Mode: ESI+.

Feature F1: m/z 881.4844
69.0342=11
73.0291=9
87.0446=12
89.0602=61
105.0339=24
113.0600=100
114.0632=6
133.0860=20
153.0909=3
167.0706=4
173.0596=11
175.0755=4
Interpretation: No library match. No formula scored well. Low-mass fragments fit 89.0602 C4H9O2+, 87.0446 C4H7O2+, 73.0291 C3H5O2+. Commonly read as 89.0602 (polyethylene glycol unit), though other structures fit. RT 1049 s.

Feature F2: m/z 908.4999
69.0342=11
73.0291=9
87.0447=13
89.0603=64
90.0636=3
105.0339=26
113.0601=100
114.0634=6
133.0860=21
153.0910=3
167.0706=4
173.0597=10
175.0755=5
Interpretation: Ion formula probably C47H74NO16+. RT 1049 s.
Assigned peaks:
m/z 69.0342 C4H5O+
m/z 73.0291 C3H5O2+
m/z 87.0447 C4H7O2+
m/z 89.0603 C4H9O2+
m/z 105.0339 C7H5O+
m/z 113.0601 C6H9O2+
m/z 167.0706 C9H11O3+
m/z 175.0755 C11H11O2+

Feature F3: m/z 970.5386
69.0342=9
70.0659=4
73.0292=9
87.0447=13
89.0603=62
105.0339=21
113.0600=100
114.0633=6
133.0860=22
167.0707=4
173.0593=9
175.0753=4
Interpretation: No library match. No formula scored well. Low-mass fragments fit 89.0603 C4H9O2+, 87.0447 C4H7O2+, 73.0292 C3H5O2+. Commonly read as 89.0603 (polyethylene glycol unit), though other structures fit. RT 1052 s.

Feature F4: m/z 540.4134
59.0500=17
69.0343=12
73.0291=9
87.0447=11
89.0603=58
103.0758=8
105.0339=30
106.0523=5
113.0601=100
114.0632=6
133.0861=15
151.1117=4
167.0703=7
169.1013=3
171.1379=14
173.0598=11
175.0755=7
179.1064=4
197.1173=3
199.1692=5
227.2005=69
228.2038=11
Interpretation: Tentatively CCCCCCCCCCCC(=O)OCCOCCOCCOCCOCCOCCOCCOC or a related isomer (C27H54O9, [M+NH4]+). RT 1055 s.
Ranked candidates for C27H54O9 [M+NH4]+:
CCCCCCCCCCCC(=O)OCCOCCOCCOCCOCCOCCOCCOC: 0.48
not listed: 0.52
Assigned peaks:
m/z 59.0500 C3H7O+
m/z 69.0343 C4H5O+
m/z 73.0291 C3H5O2+
m/z 87.0447 C4H7O2+
m/z 89.0603 C4H9O2+
m/z 103.0758 C5H11O2+
m/z 105.0339 C7H5O+
m/z 113.0601 C6H9O2+
m/z 167.0703 C9H11O3+
m/z 171.1379 C10H19O2+
m/z 175.0755 C11H11O2+
m/z 199.1692 C12H23O2+
m/z 227.2005 C14H27O2+

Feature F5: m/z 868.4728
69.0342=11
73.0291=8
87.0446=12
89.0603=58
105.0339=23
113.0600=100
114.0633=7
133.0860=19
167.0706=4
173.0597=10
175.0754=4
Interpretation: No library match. No formula scored well. Low-mass fragments fit 89.0603 C4H9O2+, 87.0446 C4H7O2+, 73.0291 C3H5O2+. Commonly read as 89.0603 (polyethylene glycol unit), though other structures fit. RT 1052 s.

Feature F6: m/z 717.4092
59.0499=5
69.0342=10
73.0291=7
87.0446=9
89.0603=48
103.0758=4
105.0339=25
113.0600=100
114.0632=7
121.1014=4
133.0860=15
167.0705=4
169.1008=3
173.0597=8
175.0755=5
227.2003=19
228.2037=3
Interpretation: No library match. Tentative formulas, best first: C36H61O14+ (93% of fragment height). Low-mass fragments fit 89.0603 C4H9O2+, 87.0446 C4H7O2+, 73.0291 C3H5O2+, 59.0499 C3H7O+. Commonly read as 89.0603 (polyethylene glycol unit), though other structures fit. RT 1050 s.

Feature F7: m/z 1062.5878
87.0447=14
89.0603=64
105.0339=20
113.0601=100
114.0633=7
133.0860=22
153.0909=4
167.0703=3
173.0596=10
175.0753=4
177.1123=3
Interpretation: Ion formula probably C52H88NO21+. RT 1052 s.
Assigned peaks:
m/z 87.0447 C4H7O2+
m/z 89.0603 C4H9O2+
m/z 105.0339 C7H5O+
m/z 113.0601 C6H9O2+
m/z 175.0753 C11H11O2+

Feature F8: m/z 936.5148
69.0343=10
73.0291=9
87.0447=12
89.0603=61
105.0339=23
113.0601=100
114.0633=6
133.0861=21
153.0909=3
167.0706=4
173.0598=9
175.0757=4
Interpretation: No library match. No formula scored well. Low-mass fragments fit 89.0603 C4H9O2+, 87.0447 C4H7O2+, 73.0291 C3H5O2+. Commonly read as 89.0603 (polyethylene glycol unit), though other structures fit. RT 1048 s.

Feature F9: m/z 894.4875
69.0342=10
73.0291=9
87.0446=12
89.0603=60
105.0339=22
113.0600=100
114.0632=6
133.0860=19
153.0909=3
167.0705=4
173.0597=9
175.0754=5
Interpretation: Ion formula probably C46H72NO16+. RT 1048 s.
Assigned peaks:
m/z 69.0342 C4H5O+
m/z 73.0291 C3H5O2+
m/z 87.0446 C4H7O2+
m/z 89.0603 C4H9O2+
m/z 105.0339 C7H5O+
m/z 113.0600 C6H9O2+
m/z 175.0754 C11H11O2+

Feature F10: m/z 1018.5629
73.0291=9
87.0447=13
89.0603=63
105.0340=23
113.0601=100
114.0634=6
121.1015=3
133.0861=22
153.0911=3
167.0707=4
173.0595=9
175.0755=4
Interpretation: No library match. No formula scored well. Low-mass fragments fit 89.0603 C4H9O2+, 87.0447 C4H7O2+, 73.0291 C3H5O2+. Commonly read as 89.0603 (polyethylene glycol unit), though other structures fit. RT 1055 s.

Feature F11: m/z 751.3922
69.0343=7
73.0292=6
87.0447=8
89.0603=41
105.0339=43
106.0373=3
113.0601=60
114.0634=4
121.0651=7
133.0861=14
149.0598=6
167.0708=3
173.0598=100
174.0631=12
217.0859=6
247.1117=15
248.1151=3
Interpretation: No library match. No formula scored well. Low-mass fragments fit 89.0603 C4H9O2+, 87.0447 C4H7O2+, 73.0292 C3H5O2+. Commonly read as 89.0603 (polyethylene glycol unit), though other structures fit. RT 1054 s.

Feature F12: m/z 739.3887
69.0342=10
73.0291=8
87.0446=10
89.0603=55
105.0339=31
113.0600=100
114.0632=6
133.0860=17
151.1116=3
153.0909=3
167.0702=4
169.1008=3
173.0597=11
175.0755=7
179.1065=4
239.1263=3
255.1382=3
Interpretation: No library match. Tentative formulas, best first: C38H59O14+ (96% of fragment height). Low-mass fragments fit 89.0603 C4H9O2+, 87.0446 C4H7O2+, 73.0291 C3H5O2+. Commonly read as 89.0603 (polyethylene glycol unit), though other structures fit. RT 1050 s.

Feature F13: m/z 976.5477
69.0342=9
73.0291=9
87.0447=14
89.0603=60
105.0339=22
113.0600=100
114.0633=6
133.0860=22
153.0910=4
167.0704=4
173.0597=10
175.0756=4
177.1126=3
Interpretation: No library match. No formula scored well. Low-mass fragments fit 89.0603 C4H9O2+, 87.0447 C4H7O2+, 73.0291 C3H5O2+. Commonly read as 89.0603 (polyethylene glycol unit), though other structures fit. RT 1053 s.

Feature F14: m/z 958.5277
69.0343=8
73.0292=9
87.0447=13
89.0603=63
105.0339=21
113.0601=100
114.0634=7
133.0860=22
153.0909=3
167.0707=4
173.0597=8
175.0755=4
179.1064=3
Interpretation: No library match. No formula scored well. Low-mass fragments fit 89.0603 C4H9O2+, 87.0447 C4H7O2+, 73.0292 C3H5O2+. Commonly read as 89.0603 (polyethylene glycol unit), though other structures fit. RT 1056 s.

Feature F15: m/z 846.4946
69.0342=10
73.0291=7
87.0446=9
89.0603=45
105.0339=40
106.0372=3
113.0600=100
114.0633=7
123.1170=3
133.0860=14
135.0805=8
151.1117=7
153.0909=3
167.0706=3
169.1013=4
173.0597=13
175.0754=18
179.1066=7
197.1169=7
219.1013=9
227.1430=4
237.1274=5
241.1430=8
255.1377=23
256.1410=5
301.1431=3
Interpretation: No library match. No formula scored well. Low-mass fragments fit 89.0603 C4H9O2+, 87.0446 C4H7O2+, 73.0291 C3H5O2+. Commonly read as 89.0603 (polyethylene glycol unit), though other structures fit. RT 1053 s.

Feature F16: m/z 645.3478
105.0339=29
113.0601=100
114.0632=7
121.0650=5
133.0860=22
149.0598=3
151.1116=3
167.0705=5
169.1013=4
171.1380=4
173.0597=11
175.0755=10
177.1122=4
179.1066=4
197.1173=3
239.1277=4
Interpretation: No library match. Tentative formulas, best first: C32H53O13+ (95% of fragment height). RT 1051 s.

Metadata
Species: Theonella swinhoei
Instrument: Q Exactive
Strain: yellow chemotype
Project: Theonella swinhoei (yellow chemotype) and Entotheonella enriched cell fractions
